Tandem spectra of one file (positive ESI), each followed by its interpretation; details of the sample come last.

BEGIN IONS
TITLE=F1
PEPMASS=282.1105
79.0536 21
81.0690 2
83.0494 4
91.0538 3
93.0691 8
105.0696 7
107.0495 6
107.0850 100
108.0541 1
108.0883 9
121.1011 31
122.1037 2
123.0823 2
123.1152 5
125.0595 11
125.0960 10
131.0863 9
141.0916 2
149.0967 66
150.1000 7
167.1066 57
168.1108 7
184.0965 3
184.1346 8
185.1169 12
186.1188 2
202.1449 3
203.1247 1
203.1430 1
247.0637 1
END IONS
Best ion formula, uncertain: C10H21NO6P+. (p = 0.51). Elutes at 0.4 min.
Peak assignments: 185.1169: C10H17O3+ (H4NO3P lost) | 184.1346: C10H18NO2+ (H3PO4 lost) | 149.0967: C10H13O+ (H8NO5P lost) | 131.0863: C10H11+ (H10NO6P lost) | 125.0960: C8H13O+ (C2H8NO5P lost) | 125.0595: C7H9O2+ (C3H12NO4P lost) | 123.1152: C9H15+ (CH6NO6P lost) | 107.0850: C8H11+ (C2H10NO6P lost) | 107.0495: C7H7O+ (C3H14NO5P lost) | 105.0696: C8H9+ (C2H12NO6P lost) | 93.0691: C7H9+ (C3H12NO6P lost) | 79.0536: C6H7+

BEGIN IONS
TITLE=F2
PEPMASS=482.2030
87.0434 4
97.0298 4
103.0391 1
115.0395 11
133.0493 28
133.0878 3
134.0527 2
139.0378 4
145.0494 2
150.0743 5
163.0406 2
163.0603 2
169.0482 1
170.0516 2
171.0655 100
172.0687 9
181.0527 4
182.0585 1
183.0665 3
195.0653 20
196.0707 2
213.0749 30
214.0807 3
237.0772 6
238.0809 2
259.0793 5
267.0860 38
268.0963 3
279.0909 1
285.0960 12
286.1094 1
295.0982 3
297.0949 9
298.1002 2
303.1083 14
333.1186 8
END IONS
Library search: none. Ranked ion formulas (unconfirmed): C23H32NO10+ 0.25. Elutes at 0.4 min.

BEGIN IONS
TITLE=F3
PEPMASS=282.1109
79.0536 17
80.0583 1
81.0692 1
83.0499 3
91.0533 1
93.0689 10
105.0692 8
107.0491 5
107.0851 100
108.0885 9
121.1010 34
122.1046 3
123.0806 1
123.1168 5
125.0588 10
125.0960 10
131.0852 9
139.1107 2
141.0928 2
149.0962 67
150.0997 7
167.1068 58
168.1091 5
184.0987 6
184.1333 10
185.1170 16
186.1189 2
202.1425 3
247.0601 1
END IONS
Best ion formula, uncertain: C10H21NO6P+. (p = 0.51). Elutes at 0.4 min.
Peak assignments: 185.1170: C10H17O3+ (H4NO3P lost) | 184.1333: C10H18NO2+ (H3PO4 lost) | 149.0962: C10H13O+ (H8NO5P lost) | 131.0852: C10H11+ (H10NO6P lost) | 125.0960: C8H13O+ (C2H8NO5P lost) | 125.0588: C7H9O2+ (C3H12NO4P lost) | 123.1168: C9H15+ (CH6NO6P lost) | 107.0851: C8H11+ (C2H10NO6P lost) | 107.0491: C7H7O+ (C3H14NO5P lost) | 105.0692: C8H9+ (C2H12NO6P lost) | 93.0689: C7H9+ (C3H12NO6P lost) | 79.0536: C6H7+

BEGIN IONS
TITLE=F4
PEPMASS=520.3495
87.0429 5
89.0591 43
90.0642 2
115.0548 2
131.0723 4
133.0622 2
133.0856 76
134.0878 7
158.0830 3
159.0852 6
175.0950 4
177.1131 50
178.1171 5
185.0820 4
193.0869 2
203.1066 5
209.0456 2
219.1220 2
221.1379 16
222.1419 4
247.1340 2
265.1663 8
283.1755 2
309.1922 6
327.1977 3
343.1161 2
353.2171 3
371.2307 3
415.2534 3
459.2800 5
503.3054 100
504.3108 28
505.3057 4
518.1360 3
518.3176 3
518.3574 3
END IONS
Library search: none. Ranked ion formulas (unconfirmed): C26H50NO9+ 0.29. Fragments with one fitting formula: 89.0591 C4H9O2+, 87.0429 C4H7O2+. Often a marker: 89.0591 (polyethylene glycol unit); isomers are possible. Elutes at 0.4 min.

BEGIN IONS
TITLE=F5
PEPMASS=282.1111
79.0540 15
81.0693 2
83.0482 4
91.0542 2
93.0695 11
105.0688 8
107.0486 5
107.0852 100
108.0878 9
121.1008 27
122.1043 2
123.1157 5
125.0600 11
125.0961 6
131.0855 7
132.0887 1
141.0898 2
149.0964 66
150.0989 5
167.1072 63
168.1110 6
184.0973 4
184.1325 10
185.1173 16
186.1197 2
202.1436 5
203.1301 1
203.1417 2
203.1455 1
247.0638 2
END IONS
Best ion formula, uncertain: C10H21NO6P+. (p = 0.51). Elutes at 0.4 min.
Peak assignments: 202.1436: C10H20NO3+ (HPO3 lost) | 185.1173: C10H17O3+ (H4NO3P lost) | 184.1325: C10H18NO2+ (H3PO4 lost) | 149.0964: C10H13O+ (H8NO5P lost) | 131.0855: C10H11+ (H10NO6P lost) | 125.0961: C8H13O+ (C2H8NO5P lost) | 125.0600: C7H9O2+ (C3H12NO4P lost) | 123.1157: C9H15+ (CH6NO6P lost) | 107.0852: C8H11+ (C2H10NO6P lost) | 107.0486: C7H7O+ (C3H14NO5P lost) | 105.0688: C8H9+ (C2H12NO6P lost) | 93.0695: C7H9+ (C3H12NO6P lost) | 83.0482: C5H7O+ (C5H14NO5P lost) | 79.0540: C6H7+

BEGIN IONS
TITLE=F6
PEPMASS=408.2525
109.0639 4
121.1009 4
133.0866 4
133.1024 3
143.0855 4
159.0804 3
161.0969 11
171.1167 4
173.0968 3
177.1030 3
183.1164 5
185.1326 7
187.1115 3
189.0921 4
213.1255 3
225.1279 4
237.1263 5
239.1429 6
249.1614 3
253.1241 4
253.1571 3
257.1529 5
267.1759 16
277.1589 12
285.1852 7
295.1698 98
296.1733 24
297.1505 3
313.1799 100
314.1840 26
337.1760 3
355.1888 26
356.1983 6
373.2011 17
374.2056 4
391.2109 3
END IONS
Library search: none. Ranked ion formulas (unconfirmed): C26H34NO3+ 0.69. If C26H34NO3+: assigned ions: 356.1983 C25H26NO+, 313.1799 C20H25O3+, 295.1698 C20H23O2+, 285.1852 C19H25O2+, 277.1589 C20H21O+, 267.1759 C19H23O+, 257.1529 C17H21O2+, 253.1241 C17H17O2+, 239.1429 C17H19O+, 237.1263 C17H17O+, 189.0921 C12H13O2+, 185.1326 C14H17+, 183.1164 C14H15+, 171.1167 C13H15+, 161.0969 C11H13O+, 109.0639 C7H9O+. Elutes at 0.5 min.

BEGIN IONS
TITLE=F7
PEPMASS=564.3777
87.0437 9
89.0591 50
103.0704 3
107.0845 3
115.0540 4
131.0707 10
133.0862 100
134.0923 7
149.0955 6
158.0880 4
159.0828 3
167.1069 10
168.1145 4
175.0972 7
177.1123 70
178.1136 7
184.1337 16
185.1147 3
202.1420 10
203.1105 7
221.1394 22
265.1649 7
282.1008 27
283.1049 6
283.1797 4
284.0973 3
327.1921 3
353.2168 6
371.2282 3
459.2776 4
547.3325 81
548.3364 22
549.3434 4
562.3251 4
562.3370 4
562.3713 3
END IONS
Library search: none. Ranked ion formulas (unconfirmed): C28H54NO10+ 0.15. Fragments with one fitting formula: 89.0591 C4H9O2+, 87.0437 C4H7O2+. Often a marker: 89.0591 (polyethylene glycol unit); isomers are possible. Elutes at 0.5 min.

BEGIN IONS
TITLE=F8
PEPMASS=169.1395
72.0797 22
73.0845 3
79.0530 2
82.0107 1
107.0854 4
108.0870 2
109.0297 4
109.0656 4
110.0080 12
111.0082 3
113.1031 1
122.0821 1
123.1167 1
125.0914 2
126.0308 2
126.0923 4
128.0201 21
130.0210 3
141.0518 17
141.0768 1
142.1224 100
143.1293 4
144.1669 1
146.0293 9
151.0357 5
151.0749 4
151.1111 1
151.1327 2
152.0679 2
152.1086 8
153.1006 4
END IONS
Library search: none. No confident formula. Fragments with one fitting formula: 72.0797 C4H10N+. Elutes at 0.5 min.

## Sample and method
Source given for the study: eudicotyledons
Instrument: Maxis II q-TOF
Study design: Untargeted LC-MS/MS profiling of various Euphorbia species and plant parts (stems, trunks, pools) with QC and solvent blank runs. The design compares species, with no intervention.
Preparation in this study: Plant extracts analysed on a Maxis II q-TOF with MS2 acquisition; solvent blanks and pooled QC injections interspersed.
Dataset: Various plant parts
MassIVE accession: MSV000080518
